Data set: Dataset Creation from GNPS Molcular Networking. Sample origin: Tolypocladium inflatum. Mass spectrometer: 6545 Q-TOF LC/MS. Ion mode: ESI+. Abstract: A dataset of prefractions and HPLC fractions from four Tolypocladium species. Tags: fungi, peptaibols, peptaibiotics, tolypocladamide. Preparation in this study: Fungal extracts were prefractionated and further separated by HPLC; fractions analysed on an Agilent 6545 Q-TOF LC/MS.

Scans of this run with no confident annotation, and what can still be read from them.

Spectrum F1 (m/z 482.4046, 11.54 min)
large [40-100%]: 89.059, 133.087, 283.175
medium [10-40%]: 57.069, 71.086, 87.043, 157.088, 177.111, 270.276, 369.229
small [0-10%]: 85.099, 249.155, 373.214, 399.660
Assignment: Ion C25H56NO7+, likely [M+NH4]+ of C25H52O7; structure open. Likely class: Organooxygen compounds.
Assigned peaks: 283.175 C12H27O7+; 71.086 C5H11+; 57.069 C4H9+
Chance of each structure for C25H52O7 [M+NH4]+: CCCCCCCCCCCCCOCCOCCOCCOCCOCCOCCO, p=0.28; CCCCCCCCCCCC(C)OCCOCCOCCOCCOCCOCCO (in silico), p=0.06; none of these, p=0.66

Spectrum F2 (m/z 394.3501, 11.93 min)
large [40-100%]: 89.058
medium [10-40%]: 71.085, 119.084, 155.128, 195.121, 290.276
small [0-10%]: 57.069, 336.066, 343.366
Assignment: Ion formula probably C21H48NO5+. A better scan would help confirm this. Much of the strong signal is not assigned to this ion.

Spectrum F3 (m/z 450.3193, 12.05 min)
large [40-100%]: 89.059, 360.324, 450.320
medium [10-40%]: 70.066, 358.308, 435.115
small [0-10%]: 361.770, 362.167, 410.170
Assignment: Tentative formulas, best first: C26H44NO5+, score 0.28. Fragments with one fitting formula: 89.059 C4H9O2+, 70.066 C4H8N+. Commonly read as 89.059 (polyethylene glycol unit), 70.066 (proline immonium), though other structures fit.

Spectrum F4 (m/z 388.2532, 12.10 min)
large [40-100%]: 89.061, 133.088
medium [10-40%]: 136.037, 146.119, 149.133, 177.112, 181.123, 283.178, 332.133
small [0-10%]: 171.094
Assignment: Ion formula probably C16H38NO9+.

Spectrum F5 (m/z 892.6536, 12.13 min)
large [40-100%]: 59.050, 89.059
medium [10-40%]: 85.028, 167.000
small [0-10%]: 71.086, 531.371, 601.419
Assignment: Fragments with one fitting formula: 85.028 C4H5O2+, 71.086 C5H11+, 59.050 C3H7O+.

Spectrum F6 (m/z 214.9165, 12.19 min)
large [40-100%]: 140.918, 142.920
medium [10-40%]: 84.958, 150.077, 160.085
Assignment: Likely inorganic or metal-containing ion.

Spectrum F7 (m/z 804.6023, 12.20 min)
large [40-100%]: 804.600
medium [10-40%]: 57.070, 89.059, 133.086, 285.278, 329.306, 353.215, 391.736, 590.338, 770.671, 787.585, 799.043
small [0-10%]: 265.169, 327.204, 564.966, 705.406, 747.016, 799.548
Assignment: Ion formula probably C40H86NO14+. A better scan would help confirm this.
Assigned peaks: 804.600 C40H86NO14+ precursor; 353.215 C16H33O8+; 329.306 C20H41O3+; 327.204 C17H29NO5+•; 285.278 C18H37O2+; 133.086 C6H13O3+; 89.059 C4H9O2+; 57.070 C4H9+

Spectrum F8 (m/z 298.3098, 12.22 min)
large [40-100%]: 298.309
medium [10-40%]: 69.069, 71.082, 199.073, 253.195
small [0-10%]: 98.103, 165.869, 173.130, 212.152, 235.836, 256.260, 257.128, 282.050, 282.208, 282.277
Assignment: Ion formula probably C19H40NO+. A better scan would help confirm this.
